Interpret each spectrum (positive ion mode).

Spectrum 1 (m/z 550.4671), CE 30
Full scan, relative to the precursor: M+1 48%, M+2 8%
89.060   1.00
133.086   0.43
97.102   0.33 [C7H13+]
129.952   0.19
81.070   0.18 [C6H9+]
88.112   0.17
216.079   0.16
Annotation: The ion is C30H64NO7+. Likely class: Organooxygen compounds. This scan alone may not settle the call. Eluted at 2.1 min.

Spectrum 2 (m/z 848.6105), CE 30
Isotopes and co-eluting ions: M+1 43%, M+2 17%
184.073   1.00 [C5H15NO4P+]
577.124   0.06
569.804   0.06
86.097   0.06 [C5H12N+]
160.156   0.06
295.323   0.05
91.092   0.05
Annotation: The ion is C49H87NO8P+. Likely class: Glycerophospholipids. This scan alone may not settle the call. Eluted at 2.1 min.

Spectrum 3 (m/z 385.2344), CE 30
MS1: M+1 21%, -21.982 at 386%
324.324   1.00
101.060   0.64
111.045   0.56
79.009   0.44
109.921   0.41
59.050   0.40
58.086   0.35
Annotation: The ion is C22H34NaO4+. Another ion of the same compound would help confirm this. Some main peaks are unassigned, so the spectrum may be mixed. Eluted at 2.1 min.

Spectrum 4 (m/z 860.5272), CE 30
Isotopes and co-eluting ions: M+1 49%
341.305   1.00 [C21H41O3+]
184.073   0.67 [C5H15NO4P+]
71.086   0.43 [C5H11+]
88.040   0.33 [C3H6NO2+]
95.086   0.32 [C7H11+]
69.071   0.29 [C5H9+]
479.372   0.26
257.192   0.23 [C18H25O+]
299.200   0.22
79.055   0.22 [C6H7+]
121.065   0.21 [C8H9O+]
93.071   0.21 [C7H9+]
67.055   0.19 [C5H7+]
95.050   0.19 [C6H7O+]
Annotation: Best ion formula, uncertain: C44H79NO13P+. This scan alone may not settle the call. Eluted at 2.1 min.

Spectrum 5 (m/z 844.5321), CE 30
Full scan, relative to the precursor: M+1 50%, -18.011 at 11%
341.305   1.00 [C21H41O3+]
641.512   0.53 [C34H74O8P+]
71.086   0.51 [C5H11+]
99.081   0.35 [C6H11O+]
184.073   0.30 [C9H12O4+•]
117.070   0.26 [C9H9+]
81.070   0.25 [C6H9+]
67.055   0.25 [C5H7+]
95.086   0.25 [C7H11+]
169.102   0.20 [C13H13+]
145.102   0.18 [C11H13+]
105.070   0.17 [C8H9+]
171.116   0.16
283.207   0.16 [C20H27O+]
Annotation: Best ion formula, uncertain: C44H79NO12P+. Eluted at 2.1 min.

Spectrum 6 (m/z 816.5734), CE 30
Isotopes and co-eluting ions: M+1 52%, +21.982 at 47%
184.073   1.00 [C5H15NO4P+]
86.097   0.07 [C5H12N+]
Annotation: Probably PC 36:3;O2, C44H82NO10P, as [M+H]+. Eluted at 2.1 min.

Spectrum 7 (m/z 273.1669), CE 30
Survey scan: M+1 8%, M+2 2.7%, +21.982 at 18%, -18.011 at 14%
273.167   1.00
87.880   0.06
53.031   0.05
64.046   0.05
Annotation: The ion is C12H26NaO5+. Another ion of the same compound would help confirm this. Eluted at 2.1 min.

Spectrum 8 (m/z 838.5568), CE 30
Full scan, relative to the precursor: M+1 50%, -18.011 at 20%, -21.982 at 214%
184.073   1.00 [C9H12O4+•]
481.672   0.14
481.737   0.14
126.058   0.13
125.921   0.12
Annotation: Best ion formula, uncertain: C44H82NNaO10P+. Likely class: Glycerophospholipids. Another ion of the same compound would help confirm this. Eluted at 2.1 min.

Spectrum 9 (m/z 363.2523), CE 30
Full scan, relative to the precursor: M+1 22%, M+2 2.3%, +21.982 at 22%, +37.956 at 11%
149.023   1.00 [C8H5O3+]
57.071   0.82 [C4H9+]
73.051   0.05
131.084   0.05
Annotation: C22H35O4+; most likely C22H34O4 as [M+H]+. No structure assigned. Eluted at 2.1 min.
Structure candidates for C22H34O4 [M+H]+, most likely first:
  Diheptyl phthalate, CCCCCCCOC(=O)c1ccccc1C(=O)OCCCCCCC, p=0.30
  Diisoheptyl phthalate, CC(C)CCCCOC(=O)c1ccccc1C(=O)OCCCCC(C)C, p=0.12
  2-tetradecoxycarbonylbenzoic acid, CCCCCCCCCCCCCCOC(=O)c1ccccc1C(=O)O, p=0.04
  Butyl decyl phthalate, CCCCCCCCCCOC(=O)c1ccccc1C(=O)OCCCC, p=0.03
  not listed, p=0.51

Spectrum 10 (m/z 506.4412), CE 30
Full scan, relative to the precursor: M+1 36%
89.060   1.00
133.086   0.39
97.101   0.19 [C7H13+]
177.113   0.16
88.112   0.16
83.086   0.14 [C6H11+]
406.328   0.12
71.086   0.12 [C5H11+]
57.071   0.12 [C4H9+]
Annotation: Best ion formula, uncertain: C28H60NO6+. Eluted at 2.1 min.

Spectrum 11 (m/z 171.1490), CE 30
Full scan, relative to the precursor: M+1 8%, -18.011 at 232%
171.149   1.00 [C9H19N2O+ precursor]
89.072   0.59 [C3H9N2O+ (loss of C6H10)]
72.045   0.33 [C3H6NO+ (loss of C6H13N)]
83.086   0.09 [C6H11+ (loss of C3H8N2O)]
111.081   0.04 [C7H11O+ (loss of C2H8N2)]
74.919   0.02
Annotation: C9H19N2O+; most likely C9H18N2O as [M+H]+. No structure assigned. Eluted at 2.1 min.
Structure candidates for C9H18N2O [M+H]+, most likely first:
  3-Cyclohexyl-1,1-dimethylurea, CN(C)C(=O)NC1CCCCC1, p=0.28
  not listed, p=0.72

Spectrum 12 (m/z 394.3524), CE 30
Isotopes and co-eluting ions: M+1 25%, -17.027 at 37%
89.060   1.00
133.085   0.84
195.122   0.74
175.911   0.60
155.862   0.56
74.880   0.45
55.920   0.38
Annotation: Best ion formula, uncertain: C21H48NO5+. This scan alone may not settle the call. Eluted at 2.2 min.

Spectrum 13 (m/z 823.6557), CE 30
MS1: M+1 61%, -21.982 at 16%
423.324   1.00 [C27H44NaO2+]
441.332   0.09
304.675   0.05
469.423   0.05
268.185   0.05
581.340   0.05
476.670   0.05
Annotation: Best ion formula, uncertain: C54H88NaO4+. This scan alone may not settle the call. Eluted at 2.2 min.

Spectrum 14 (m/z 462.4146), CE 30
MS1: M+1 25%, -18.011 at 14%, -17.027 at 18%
89.060   1.00
133.086   0.35
95.086   0.21 [C7H11+]
212.990   0.19
445.220   0.15
110.042   0.15
50.080   0.10
Annotation: Best ion formula, uncertain: C26H56NO5+. Eluted at 2.2 min.
Structure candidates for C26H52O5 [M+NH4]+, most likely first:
  2-[2-(2-decoxyethoxy)ethoxy]ethyl decanoate, CCCCCCCCCCOCCOCCOCCOC(=O)CCCCCCCCC, p=0.12
  2-[2-(2-hydroxyethoxy)ethoxy]ethyl icosanoate, CCCCCCCCCCCCCCCCCCCC(=O)OCCOCCOCCO, p=0.05
  2-[2-(2-tridecoxyethoxy)ethoxy]ethyl heptanoate, CCCCCCCCCCCCCOCCOCCOCCOC(=O)CCCCCC, p=0.05
  2-[2-(2-octoxyethoxy)ethoxy]ethyl dodecanoate, CCCCCCCCCCCC(=O)OCCOCCOCCOCCCCCCCC, p=0.03
  not listed, p=0.75

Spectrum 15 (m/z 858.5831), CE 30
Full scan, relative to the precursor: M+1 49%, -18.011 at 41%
184.074   1.00 [C5H15NO4P+]
389.361   0.07
558.236   0.06
456.468   0.06
759.622   0.06
86.097   0.06 [C5H12N+]
Annotation: C46H85NO11P+; most likely C46H84NO11P as [M+H]+. No structure assigned. Eluted at 2.2 min.

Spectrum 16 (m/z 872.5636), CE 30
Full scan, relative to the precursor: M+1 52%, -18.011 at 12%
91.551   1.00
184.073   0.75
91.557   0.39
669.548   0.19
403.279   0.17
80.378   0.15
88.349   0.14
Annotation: Best ion formula, uncertain: C46H83NO12P+. Some main peaks are unassigned, so the spectrum may be mixed. Eluted at 2.2 min.

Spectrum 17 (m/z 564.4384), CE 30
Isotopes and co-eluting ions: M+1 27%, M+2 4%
104.108   1.00 [C5H14NO+]
201.933   0.23
83.997   0.21
181.931   0.18
98.868   0.17
56.947   0.16
Annotation: Tentatively the lipid LPC O-22:1 (C30H62NO6P, [M+H]+). Eluted at 2.2 min.

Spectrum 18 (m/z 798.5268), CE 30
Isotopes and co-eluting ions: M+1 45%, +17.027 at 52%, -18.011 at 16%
184.073   1.00 [C5H15NO4P+]
93.071   0.16 [C7H9+]
95.086   0.13 [C7H11+]
79.055   0.10 [C6H7+]
81.071   0.09 [C6H9+]
698.172   0.09
106.052   0.08
105.070   0.08 [C8H9+]
430.409   0.08 [C29H52NO+]
80.875   0.07
69.940   0.06
Annotation: C43H77NO10P+; most likely C43H76NO10P as [M+H]+. No structure assigned. Eluted at 2.2 min.

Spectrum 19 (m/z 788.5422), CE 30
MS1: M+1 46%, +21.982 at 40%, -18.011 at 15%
184.073   1.00 [C5H15NO4P+]
313.274   0.10 [C19H37O3+]
86.097   0.09 [C5H12N+]
699.104   0.05
660.385   0.05
71.086   0.05 [C5H11+]
634.282   0.04
470.570   0.04
Annotation: Probably PS 36:2, C42H78NO10P, as [M+H]+. Eluted at 2.2 min.

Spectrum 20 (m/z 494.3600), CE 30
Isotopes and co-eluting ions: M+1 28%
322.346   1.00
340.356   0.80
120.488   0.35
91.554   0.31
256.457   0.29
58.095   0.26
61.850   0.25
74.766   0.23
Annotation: The ion is C25H53NO6P+. This scan alone may not settle the call. Eluted at 2.2 min.

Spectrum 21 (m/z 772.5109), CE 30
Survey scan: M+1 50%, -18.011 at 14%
184.073   1.00 [C9H12O4+•]
313.274   0.47 [C19H37O3+]
293.211   0.21 [C18H29O3+]
71.086   0.19 [C5H11+]
613.483   0.19
69.071   0.18 [C5H9+]
109.102   0.16 [C8H13+]
324.131   0.15
226.800   0.14
81.071   0.14 [C6H9+]
370.740   0.13
99.081   0.13 [C6H11O+]
57.071   0.12 [C4H9+]
Annotation: Best ion formula, uncertain: C41H75NO10P+. Eluted at 2.2 min.

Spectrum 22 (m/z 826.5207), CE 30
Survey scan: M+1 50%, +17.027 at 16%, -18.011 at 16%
71.086   1.00 [C5H11+]
99.081   0.78 [C6H11O+]
341.306   0.71 [C21H41O3+]
641.512   0.62
151.112   0.61 [C10H15O+]
117.070   0.43 [C9H9+]
81.071   0.43 [C6H9+]
184.074   0.39 [C5H15NO4P+]
79.055   0.32 [C6H7+]
143.086   0.32 [C11H11+]
217.159   0.31 [C15H21O+]
187.112   0.30 [C13H15O+]
133.101   0.24 [C10H13+]
67.055   0.24 [C5H7+]
Annotation: Probably PS 38:5;O, C44H76NO11P, as [M+H]+. Eluted at 2.2 min.

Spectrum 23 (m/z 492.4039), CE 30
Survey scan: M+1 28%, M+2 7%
102.128   1.00 [C6H16N+]
60.082   0.06 [C3H10N+]
Annotation: Best ion formula, uncertain: C30H54NO4+. Eluted at 2.2 min.

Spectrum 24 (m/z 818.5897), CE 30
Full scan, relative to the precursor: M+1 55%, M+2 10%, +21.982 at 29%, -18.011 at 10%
184.073   1.00 [C5H15NO4P+]
86.097   0.08 [C5H12N+]
Annotation: Tentatively the lipid PC 36:2;O2 (C44H84NO10P, [M+H]+). Eluted at 2.3 min.

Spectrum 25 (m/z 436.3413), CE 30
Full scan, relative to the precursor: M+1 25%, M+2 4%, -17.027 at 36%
149.023   1.00 [C8H5O3+]
167.033   0.18
71.086   0.17 [C5H11+]
223.842   0.15
205.993   0.15
299.149   0.15
205.012   0.14
137.092   0.13
Annotation: [M+NH4]+ of C26H42O4; probably Diisononyl phthalate, CC(C)CCCCCCOC(=O)c1ccccc1C(=O)OCCCCCCC(C)C or a near isomer. Likely class: Benzene and substituted derivatives. This scan alone may not settle the call. Eluted at 2.3 min.
Structure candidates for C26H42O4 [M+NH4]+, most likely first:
  Diisononyl phthalate, CC(C)CCCCCCOC(=O)c1ccccc1C(=O)OCCCCCCC(C)C, p=0.75
  Bis(3,5,5-trimethylhexyl) phthalate, CC(CCOC(=O)c1ccccc1C(=O)OCCC(C)CC(C)(C)C)CC(C)(C)C, p=0.05
  Dinonyl phthalate, CCCCCCCCCOC(=O)c1ccccc1C(=O)OCCCCCCCCC, p=0.03
  not listed, p=0.17

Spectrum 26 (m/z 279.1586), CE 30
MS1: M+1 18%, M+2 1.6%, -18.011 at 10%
149.023   1.00 [C8H5O3+]
57.071   0.07 [C4H9+]
71.086   0.06 [C5H11+]
167.034   0.04
Annotation: [M+H]+ of C16H22O4; a weak lead is MEHP, CCCCC(CC)COC(=O)c1ccccc1C(=O)O or something close to it. Likely class: Benzene and substituted derivatives. Eluted at 2.3 min.
Structure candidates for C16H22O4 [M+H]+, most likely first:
  MEHP, CCCCC(CC)COC(=O)c1ccccc1C(=O)O, p=0.50
  Octyl hydrogen phthalate, CCCCCCCCOC(=O)c1ccccc1C(=O)O, p=0.04
  not listed, p=0.46

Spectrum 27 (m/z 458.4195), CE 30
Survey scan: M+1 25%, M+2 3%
88.113   1.00 [C5H14N+]
Annotation: Best ion formula, uncertain: C27H56NO4+. Eluted at 2.3 min.

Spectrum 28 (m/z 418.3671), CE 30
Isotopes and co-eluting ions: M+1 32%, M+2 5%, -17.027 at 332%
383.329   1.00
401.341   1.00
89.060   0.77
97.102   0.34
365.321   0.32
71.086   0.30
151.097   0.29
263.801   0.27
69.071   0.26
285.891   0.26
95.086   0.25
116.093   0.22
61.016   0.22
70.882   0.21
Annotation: The ion is C27H48NO2+. Eluted at 2.3 min.

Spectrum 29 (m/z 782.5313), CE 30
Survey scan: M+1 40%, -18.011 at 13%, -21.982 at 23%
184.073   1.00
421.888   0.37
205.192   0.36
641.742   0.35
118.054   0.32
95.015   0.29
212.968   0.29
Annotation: Best ion formula, uncertain: C43H77NO9P+. This scan alone may not settle the call. Eluted at 2.3 min.

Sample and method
Organism or sample type: Homo sapiens
Instrument: Thermo Q Exactive Orbitrap
Sample: method: reversed-phase C18, positive mode; material: whole blood; extract: methanol; clinical group: maple syrup urine disease; disease state: MSUD; sample source: Whole blood
Data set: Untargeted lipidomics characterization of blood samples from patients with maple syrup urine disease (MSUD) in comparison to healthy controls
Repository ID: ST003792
